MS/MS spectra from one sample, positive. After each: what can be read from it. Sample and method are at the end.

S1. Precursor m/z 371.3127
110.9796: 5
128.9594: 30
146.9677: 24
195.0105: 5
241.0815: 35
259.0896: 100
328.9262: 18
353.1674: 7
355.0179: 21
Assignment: Ion formula C22H43O4+; adduct and structure open. This scan alone may not settle the call. Much of the strong signal is not assigned to this ion. Retention time: 32.4 min.

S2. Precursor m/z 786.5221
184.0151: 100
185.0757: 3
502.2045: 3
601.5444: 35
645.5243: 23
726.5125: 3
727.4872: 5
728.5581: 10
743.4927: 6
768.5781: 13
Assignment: Best ion formula, uncertain: C42H77NO10P+. Retention time: 32.7 min.
Peak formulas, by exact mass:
  184.0151 = C7H7NO3P+
  727.4872 = C40H72O9P+ (C2H5NO lost)

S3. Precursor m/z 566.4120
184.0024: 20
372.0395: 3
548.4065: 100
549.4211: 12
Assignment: Best ion formula, uncertain: C29H61NO7P+. Retention time: 32.8 min.

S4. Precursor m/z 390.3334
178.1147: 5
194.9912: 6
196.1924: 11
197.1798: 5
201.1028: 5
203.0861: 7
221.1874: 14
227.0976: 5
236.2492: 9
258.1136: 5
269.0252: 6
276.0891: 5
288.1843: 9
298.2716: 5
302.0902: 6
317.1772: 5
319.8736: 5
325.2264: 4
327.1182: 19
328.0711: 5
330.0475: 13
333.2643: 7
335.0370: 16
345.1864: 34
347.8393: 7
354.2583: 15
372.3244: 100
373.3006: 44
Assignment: Ion formula C25H44NO2+; adduct and structure open. Retention time: 32.8 min.

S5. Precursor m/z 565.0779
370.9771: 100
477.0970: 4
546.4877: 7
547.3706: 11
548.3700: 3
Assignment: [M+H]+ of C16H26N2O16P2; a weak lead is dTDP-D-glucose, Cc1cn(C2CC(O)C(COP(=O)(O)OP(=O)(O)OC3OC(CO)C(O)C(O)C3O)O2)c(=O)[nH]c1=O or something close to it. Retention time: 32.8 min.
Structure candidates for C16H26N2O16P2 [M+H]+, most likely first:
  dTDP-D-glucose, Cc1cn(C2CC(O)C(COP(=O)(O)OP(=O)(O)OC3OC(CO)C(O)C(O)C3O)O2)c(=O)[nH]c1=O 0.34
  other 0.66
Peak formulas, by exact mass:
  370.9771 = C13H8O11P+ (C3H19N2O5P lost)

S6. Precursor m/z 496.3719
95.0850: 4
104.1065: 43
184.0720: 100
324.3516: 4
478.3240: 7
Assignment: C25H55NO6P+; most likely C25H54NO6P as [M+H]+. No structure assigned. Likely class: Glycerophospholipids. Retention time: 33.0 min.
Structure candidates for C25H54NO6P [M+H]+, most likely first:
  1-O-hexadecyl-2-C-methyl-3-phosphatidylcholine, CCCCCCCCCCCCCCCCOCC(C)(O)COP(=O)([O-])OCC[N+](C)(C)C 0.30
  1-O-Hexadecyl-2-O-methyl-rac-glycero-3-phosphocholine, CCCCCCCCCCCCCCCCOCC(COP(=O)([O-])OCC[N+](C)(C)C)OC 0.06
  other 0.64
Peak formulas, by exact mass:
  104.1065 = C5H14NO+
  184.0720 = C5H15NO4P+

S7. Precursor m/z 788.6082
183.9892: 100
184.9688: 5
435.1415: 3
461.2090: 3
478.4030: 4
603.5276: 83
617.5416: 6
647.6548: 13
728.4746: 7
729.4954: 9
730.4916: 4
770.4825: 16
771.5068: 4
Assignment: Best ion formula, uncertain: C44H87NO8P+. Retention time: 33.0 min.

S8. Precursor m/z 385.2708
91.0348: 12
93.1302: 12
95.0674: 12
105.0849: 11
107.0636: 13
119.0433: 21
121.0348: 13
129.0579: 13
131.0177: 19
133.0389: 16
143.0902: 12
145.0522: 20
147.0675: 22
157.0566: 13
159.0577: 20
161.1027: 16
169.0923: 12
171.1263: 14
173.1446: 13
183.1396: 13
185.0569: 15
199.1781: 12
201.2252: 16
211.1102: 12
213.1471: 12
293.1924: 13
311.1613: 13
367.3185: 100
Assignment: Ion formula C25H37O3+; adduct and structure open. This scan alone may not settle the call. Much of the strong signal is not assigned to this ion. Retention time: 33.1 min.

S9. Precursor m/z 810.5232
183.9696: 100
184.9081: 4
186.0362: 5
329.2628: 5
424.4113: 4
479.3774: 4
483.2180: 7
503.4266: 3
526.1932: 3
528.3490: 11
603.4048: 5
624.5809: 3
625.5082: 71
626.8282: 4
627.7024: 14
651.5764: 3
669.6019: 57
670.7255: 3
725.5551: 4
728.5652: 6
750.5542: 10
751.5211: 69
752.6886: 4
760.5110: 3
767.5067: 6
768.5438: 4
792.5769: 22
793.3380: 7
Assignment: Best ion formula, uncertain: C44H77NO10P+. This scan alone may not settle the call. Much of the strong signal is not assigned to this ion. Retention time: 33.2 min.

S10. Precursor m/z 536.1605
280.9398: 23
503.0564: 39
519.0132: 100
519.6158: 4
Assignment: Likely siloxane background ion. This scan alone may not settle the call. Retention time: 33.3 min.

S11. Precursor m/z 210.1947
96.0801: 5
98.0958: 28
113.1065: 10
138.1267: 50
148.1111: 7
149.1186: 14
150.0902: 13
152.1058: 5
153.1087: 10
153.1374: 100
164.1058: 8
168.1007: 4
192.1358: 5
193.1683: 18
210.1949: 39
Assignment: C12H24N3+; most likely C12H23N3 as [M+H]+. No structure assigned. Retention time: 33.3 min.
Peak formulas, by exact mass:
  96.0801 = C6H10N+ (C6H14N2 lost)
  98.0958 = C6H12N+ (C6H12N2 lost)
  113.1065 = C6H13N2+ (C6H11N lost)
  138.1267 = C9H16N+ (C3H8N2 lost)
  149.1186 = C10H15N+•
  153.1374 = C9H17N2+ (C3H7N lost)
  193.1683 = C12H21N2+ (NH3 lost)
  210.1949 = C12H24N3+ precursor

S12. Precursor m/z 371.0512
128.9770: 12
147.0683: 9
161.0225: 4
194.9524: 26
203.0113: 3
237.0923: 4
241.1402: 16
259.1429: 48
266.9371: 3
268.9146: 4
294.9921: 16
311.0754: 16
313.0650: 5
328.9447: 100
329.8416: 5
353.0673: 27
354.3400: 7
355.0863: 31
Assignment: Likely metal adduct ion. This scan alone may not settle the call. Retention time: 33.5 min.

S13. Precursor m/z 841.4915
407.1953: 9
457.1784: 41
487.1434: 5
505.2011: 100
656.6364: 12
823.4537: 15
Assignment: Best ion formula, uncertain: C46H75NaO10P+. Another ion of the same compound would help confirm this. Retention time: 33.6 min.

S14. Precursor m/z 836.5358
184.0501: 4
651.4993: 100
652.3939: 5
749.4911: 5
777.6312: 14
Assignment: Best ion formula, uncertain: C46H79NO10P+. This scan alone may not settle the call. Retention time: 33.8 min.

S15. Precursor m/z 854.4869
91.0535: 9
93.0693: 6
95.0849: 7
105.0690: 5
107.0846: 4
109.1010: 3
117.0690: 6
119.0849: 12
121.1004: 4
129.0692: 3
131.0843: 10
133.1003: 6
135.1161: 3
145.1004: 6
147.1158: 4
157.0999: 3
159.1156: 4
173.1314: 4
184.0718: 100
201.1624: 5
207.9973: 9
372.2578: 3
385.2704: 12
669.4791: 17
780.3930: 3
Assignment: Probably PS 42:11, C48H72NO10P, as [M+H]+. Retention time: 33.9 min.
Peak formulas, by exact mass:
  91.0535 = C7H7+
  93.0693 = C7H9+
  95.0849 = C7H11+
  105.0690 = C8H9+
  107.0846 = C8H11+
  117.0690 = C9H9+
  119.0849 = C9H11+
  121.1004 = C9H13+
  131.0843 = C10H11+
  133.1003 = C10H13+
  145.1004 = C11H13+
  159.1156 = C12H15+
  184.0718 = C5H15NO4P+
  201.1624 = C15H21+
  385.2704 = C25H37O3+

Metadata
Source: Mus musculus
Sample: material: lung; strain: C57BL/6J; method: LC-MS/MS lipidomics, HSS T3 column, Velos Orbitrap, positive mode
Study: Lipidomics reveals dramatic lipid compositional changes in the maturing postnatal lung
